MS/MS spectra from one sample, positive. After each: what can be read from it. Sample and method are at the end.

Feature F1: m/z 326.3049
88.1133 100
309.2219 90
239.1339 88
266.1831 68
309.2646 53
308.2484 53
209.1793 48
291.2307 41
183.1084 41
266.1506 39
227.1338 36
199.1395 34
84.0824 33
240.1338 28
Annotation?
The ion is C20H40NO2+. RT = 159 s

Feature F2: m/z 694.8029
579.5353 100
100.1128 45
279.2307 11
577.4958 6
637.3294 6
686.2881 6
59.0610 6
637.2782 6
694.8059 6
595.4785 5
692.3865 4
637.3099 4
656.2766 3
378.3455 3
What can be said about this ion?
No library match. No confident formula. By mass alone: 100.1128 C6H14N+, 59.0610 C2H7N2+. RT = 160 s

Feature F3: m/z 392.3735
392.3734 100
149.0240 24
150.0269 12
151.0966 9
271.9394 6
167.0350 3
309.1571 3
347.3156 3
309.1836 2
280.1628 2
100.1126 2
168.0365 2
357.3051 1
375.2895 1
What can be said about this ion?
Ion formula probably C22H50NO4+. The call may need more than this one scan. RT = 162 s

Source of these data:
Organism: Homo sapiens
Clinical group: scleroderma, high risk, borderline pulmonary pressures
Treatment: rest
Method: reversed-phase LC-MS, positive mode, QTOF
Material: plasma
Dataset: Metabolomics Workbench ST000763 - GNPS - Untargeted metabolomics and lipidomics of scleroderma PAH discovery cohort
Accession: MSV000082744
